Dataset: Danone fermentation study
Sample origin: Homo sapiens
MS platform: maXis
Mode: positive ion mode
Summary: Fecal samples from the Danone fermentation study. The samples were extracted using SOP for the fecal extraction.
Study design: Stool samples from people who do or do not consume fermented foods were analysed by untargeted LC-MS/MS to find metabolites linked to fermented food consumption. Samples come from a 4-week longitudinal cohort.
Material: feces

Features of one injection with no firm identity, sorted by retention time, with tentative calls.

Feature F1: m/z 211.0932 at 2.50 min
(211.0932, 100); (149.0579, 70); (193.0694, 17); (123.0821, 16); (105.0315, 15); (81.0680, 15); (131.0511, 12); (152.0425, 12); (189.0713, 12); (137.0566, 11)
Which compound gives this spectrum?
Best ion formula, uncertain: C9H16NaO4+. A better scan would help confirm this.

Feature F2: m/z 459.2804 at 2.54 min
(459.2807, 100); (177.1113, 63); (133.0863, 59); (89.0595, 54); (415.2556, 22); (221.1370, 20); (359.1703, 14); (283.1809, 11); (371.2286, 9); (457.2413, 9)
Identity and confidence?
Likely decaethylene glycol, OCCOCCOCCOCCOCCOCCOCCOCCOCCOCCO (C20H42O11, [M+H]+).
Fragment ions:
  459.2807 precursor
  415.2556 C18H39O10+ (C2H4O lost)
  371.2286 C16H35O9+ from *OCCOCCOCCOCCOCCOCCOCCOCCO
  221.1370 C10H21O5+ from *CCOCCOCCOCCOCCO
  177.1113 C8H17O4+ from *CCOCCOCCOCCO
  133.0863 C6H13O3+ from *CCOCCOCCO
  89.0595 C4H9O2+ from *CCOCCO
Ranked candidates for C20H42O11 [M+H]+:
  decaethylene glycol, OCCOCCOCCOCCOCCOCCOCCOCCOCCOCCO, p=0.82
  something else, p=0.18

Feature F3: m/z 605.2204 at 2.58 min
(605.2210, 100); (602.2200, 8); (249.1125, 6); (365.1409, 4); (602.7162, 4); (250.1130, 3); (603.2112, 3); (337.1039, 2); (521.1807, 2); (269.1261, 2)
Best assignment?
Best ion formula, uncertain: C28H38NaO13+. A better scan would help confirm this.

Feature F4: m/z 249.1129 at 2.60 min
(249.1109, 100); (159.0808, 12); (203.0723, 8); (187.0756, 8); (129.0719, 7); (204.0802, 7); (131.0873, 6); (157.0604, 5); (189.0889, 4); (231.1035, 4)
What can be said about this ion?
Best ion formula, uncertain: C14H17O4+.

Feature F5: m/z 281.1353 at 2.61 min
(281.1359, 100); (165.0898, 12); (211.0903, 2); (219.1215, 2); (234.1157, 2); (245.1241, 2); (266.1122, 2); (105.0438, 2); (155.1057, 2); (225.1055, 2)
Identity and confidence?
Fragments with one fitting formula: 105.0438 C6H5N2+.

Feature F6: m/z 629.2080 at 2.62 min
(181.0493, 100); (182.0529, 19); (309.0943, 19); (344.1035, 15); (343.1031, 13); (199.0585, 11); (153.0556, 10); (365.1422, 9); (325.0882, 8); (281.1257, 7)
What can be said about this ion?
Likely formula C28H36O16 ([M+H]+, ion C28H37O16+). A better scan would help confirm this.
Fragment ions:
  365.1422 C15H25O10+
  344.1035 C22H16O4+•
  343.1031 C15H19O9+
  181.0493 C9H9O4+

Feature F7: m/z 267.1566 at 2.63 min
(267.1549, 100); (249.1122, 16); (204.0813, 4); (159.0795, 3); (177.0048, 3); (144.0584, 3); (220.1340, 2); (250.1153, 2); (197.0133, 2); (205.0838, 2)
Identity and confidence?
Best ion formula, uncertain: C13H24NaO4+. A better scan would help confirm this.

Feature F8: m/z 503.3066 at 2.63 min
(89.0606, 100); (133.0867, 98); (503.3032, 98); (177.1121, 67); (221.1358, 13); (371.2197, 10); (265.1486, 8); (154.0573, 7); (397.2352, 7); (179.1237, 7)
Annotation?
Likely undecaethylene glycol, OCCOCCOCCOCCOCCOCCOCCOCCOCCOCCOCCO (C22H46O12, [M+H]+). Class: Organooxygen compounds.
Fragment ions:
  503.3032 precursor
  177.1121 C8H17O4+ from *CCOCCOCCOCCO
  133.0867 C6H13O3+ from *CCOCCOCCO
  89.0606 C4H9O2+ from *CCOCCO
Ranked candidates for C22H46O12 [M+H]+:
  undecaethylene glycol, OCCOCCOCCOCCOCCOCCOCCOCCOCCOCCOCCO, p=0.82
  something else, p=0.18

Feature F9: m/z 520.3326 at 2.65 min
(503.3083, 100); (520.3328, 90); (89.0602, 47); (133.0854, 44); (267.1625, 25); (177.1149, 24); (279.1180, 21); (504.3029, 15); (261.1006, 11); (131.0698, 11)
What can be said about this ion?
Best ion formula, uncertain: C22H50NO12+.
Fragment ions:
  520.3328 precursor
  504.3029 C21H46NO12+ (CH4 lost)
  503.3083 C22H47O12+ (NH3 lost)
  267.1625 C18H21NO+•
  177.1149 C11H15NO+•
  133.0854 C6H13O3+
  131.0698 C6H11O3+
  89.0602 C4H9O2+

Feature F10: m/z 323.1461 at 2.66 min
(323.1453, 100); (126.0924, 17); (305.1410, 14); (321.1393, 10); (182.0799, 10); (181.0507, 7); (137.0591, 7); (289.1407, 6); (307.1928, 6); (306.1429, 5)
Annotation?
Unknown.

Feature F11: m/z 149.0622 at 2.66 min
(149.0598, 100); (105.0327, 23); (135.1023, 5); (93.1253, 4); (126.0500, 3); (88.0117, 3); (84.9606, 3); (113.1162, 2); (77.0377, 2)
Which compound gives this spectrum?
No annotation.

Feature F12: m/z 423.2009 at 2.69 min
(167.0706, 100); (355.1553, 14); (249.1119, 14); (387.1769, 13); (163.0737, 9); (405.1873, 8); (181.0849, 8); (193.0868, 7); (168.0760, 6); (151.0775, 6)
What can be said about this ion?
Best ion formula, uncertain: C22H31O8+. Another ion of the same compound would help confirm this.
Fragment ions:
  355.1553 C21H23O5+ (CH8O3 lost)
  249.1119 C14H17O4+ (C8H14O4 lost)
  193.0868 C11H13O3+
  181.0849 C10H13O3+
  167.0706 C9H11O3+

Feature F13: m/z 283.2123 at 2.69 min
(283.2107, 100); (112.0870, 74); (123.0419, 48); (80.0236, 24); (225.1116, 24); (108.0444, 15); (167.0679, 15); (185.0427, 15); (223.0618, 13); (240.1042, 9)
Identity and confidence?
Fragments with one fitting formula: 108.0444 C6H6NO+, 80.0236 C3H2N3+.

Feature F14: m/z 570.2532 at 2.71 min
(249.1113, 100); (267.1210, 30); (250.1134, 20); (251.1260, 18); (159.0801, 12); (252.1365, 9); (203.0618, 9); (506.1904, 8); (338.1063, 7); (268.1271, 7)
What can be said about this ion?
Likely Lyoniside, COc1cc(C2c3c(cc(OC)c(O)c3OC)CC(CO)C2COC2OCC(O)C(O)C2O)cc(OC)c1O or a close isomer (C27H36O12, [M+NH4]+).
Fragment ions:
  338.1063 C12H20NO10+
  267.1210 C14H19O5+
  249.1113 C14H17O4+
  159.0801 C11H11O+
Ranked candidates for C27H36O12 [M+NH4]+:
  Lyoniside, COc1cc(C2c3c(cc(OC)c(O)c3OC)CC(CO)C2COC2OCC(O)C(O)C2O)cc(OC)c1O, p=0.22
  COc1cc(C2c3c(cc(OC)c(OC4OCC(O)C(O)C4O)c3OC)CC(CO)C2CO)cc(OC)c1O, p=0.07
  something else, p=0.71

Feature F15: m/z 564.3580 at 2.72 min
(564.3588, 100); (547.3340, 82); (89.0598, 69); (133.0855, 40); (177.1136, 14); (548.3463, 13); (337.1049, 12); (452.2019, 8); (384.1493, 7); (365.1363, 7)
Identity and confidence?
Likely dodecaethylene glycol, OCCOCCOCCOCCOCCOCCOCCOCCOCCOCCOCCOCCO (C24H50O13, [M+NH4]+).
Fragment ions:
  564.3588 precursor
  547.3340 C24H51O13+ (NH3 lost)
  133.0855 C6H13O3+ from *CCOCCOCCO
  89.0598 C4H9O2+ from *CCOCCO
Ranked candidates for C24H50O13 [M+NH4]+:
  dodecaethylene glycol, OCCOCCOCCOCCOCCOCCOCCOCCOCCOCCOCCOCCO, p=0.83
  something else, p=0.17

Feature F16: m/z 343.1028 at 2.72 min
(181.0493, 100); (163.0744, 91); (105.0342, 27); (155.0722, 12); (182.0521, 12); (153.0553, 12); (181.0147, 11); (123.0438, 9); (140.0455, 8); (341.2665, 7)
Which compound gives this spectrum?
Best ion formula, uncertain: C15H19O9+. A better scan would help confirm this.
Fragment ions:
  181.0493 C9H9O4+ (C6H10O5 lost)
  163.0744 C10H11O2+ (C5H8O7 lost)
  153.0553 C8H9O3+ (C7H10O6 lost)
  123.0438 C7H7O2+
  105.0342 C7H5O+

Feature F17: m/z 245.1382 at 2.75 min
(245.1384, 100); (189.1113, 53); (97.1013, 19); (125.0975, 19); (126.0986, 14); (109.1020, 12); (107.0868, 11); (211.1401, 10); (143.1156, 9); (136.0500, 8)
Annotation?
Best ion formula, uncertain: C12H21O5+.

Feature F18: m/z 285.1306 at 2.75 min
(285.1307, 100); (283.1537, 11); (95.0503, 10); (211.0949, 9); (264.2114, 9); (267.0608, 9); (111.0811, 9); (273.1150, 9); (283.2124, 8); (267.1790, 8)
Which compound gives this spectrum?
Best ion formula, uncertain: C12H22NaO6+. Another ion of the same compound would help confirm this.

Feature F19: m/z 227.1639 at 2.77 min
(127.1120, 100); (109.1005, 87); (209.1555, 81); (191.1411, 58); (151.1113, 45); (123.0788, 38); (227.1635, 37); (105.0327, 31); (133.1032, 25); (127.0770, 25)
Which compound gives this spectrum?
The ion is C13H23O3+.

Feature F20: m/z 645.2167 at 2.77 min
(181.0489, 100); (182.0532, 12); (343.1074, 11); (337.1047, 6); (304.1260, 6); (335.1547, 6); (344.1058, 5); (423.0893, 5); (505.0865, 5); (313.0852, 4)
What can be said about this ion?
Likely formula C32H36O14 ([M+H]+, ion C32H37O14+). A better scan would help confirm this.
Fragment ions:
  313.0852 C21H13O3+
  181.0489 C9H9O4+

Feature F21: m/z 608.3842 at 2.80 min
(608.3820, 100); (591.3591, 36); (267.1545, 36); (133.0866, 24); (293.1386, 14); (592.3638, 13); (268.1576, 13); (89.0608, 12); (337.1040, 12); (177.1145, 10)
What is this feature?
The ion is C26H58NO14+. A better scan would help confirm this.

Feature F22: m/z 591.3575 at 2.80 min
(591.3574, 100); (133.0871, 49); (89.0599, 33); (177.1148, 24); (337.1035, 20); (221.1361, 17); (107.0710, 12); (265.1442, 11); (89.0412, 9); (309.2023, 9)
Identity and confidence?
The ion is C26H55O14+.

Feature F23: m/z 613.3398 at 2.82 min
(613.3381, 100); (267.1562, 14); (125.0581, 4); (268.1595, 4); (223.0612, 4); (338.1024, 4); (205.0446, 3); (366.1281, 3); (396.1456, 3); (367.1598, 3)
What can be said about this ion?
The ion is C26H54NaO14+. Another ion of the same compound would help confirm this.

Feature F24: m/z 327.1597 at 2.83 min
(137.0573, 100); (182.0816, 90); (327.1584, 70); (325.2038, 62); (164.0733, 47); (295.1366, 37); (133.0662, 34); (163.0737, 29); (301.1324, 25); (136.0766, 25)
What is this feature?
Best ion formula, uncertain: C20H23O4+. Some main peaks are unassigned, so the spectrum may be mixed.

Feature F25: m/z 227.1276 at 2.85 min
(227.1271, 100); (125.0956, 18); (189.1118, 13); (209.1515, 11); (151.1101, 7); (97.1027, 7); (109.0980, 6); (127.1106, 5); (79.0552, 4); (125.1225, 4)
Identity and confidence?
Best ion formula, uncertain: C12H19O4+.

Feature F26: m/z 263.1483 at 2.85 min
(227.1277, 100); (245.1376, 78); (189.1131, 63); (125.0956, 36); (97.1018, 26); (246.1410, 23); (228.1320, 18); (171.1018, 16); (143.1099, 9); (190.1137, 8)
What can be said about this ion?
Likely the lipid MG 9:1;O2 (C12H22O6, [M+H]+).
Fragment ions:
  245.1376 C12H21O5+ (H2O lost)
  227.1277 C12H19O4+ (2 H2O lost)
  189.1131 C9H17O4+ (C3H6O2 lost)
  171.1018 C9H15O3+ (C3H8O3 lost)
  125.0956 C8H13O+ (C4H10O5 lost)
  97.1018 C7H13+ (C5H10O6 lost)

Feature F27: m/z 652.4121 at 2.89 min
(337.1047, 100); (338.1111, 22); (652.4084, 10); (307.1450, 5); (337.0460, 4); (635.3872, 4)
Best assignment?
Best ion formula, uncertain: C28H62NO15+. A better scan would help confirm this.

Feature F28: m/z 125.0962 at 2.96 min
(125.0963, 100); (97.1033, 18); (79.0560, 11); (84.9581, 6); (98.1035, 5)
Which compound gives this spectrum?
Best ion formula, uncertain: C8H13O+. Possibly formed in the source.

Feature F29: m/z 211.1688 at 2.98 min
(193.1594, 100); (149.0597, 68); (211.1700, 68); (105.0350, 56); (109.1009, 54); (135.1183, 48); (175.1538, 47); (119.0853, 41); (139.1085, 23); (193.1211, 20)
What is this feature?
The ion is C13H23O2+. Possibly formed in the source.

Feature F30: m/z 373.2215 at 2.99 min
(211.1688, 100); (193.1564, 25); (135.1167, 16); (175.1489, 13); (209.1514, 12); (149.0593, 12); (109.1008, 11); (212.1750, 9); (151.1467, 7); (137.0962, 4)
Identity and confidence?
Tentatively CC1=C(CCC(C)OC2OC(CO)C(O)C(O)C2O)C(C)(C)CC(=O)C1 or a related isomer (C19H32O7, [M+H]+). Class: Fatty Acyls.
Fragment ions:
  211.1688 C13H23O2+ (C6H10O5 lost)
  175.1489 C13H19+ (C6H14O7 lost)
  149.0593 C9H9O2+
  137.0962 C9H13O+
  135.1167 C10H15+
  109.1008 C8H13+
Ranked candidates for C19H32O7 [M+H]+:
  CC1=C(CCC(C)OC2OC(CO)C(O)C(O)C2O)C(C)(C)CC(=O)C1, p=0.53
  something else, p=0.47

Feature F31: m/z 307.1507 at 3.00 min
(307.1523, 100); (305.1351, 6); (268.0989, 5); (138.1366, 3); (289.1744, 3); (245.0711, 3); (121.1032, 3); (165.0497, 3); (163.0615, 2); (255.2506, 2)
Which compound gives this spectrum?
Best ion formula, uncertain: C15H24NaO5+. A better scan would help confirm this.

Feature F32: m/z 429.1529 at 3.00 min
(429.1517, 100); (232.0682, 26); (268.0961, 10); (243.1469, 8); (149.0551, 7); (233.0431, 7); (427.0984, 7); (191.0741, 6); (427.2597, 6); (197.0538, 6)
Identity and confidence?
Best ion formula, uncertain: C21H26NaO8+. A better scan would help confirm this.

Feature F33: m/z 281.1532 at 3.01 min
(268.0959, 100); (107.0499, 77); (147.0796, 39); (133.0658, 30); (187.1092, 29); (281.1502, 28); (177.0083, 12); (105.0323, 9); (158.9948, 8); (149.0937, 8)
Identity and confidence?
The ion is C19H21O2+. A better scan would help confirm this.

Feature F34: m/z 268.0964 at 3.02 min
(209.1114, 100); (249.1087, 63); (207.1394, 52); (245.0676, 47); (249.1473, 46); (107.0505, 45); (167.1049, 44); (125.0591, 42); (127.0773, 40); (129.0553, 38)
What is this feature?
Best ion formula, uncertain: C16H14NO3+. A better scan would help confirm this.
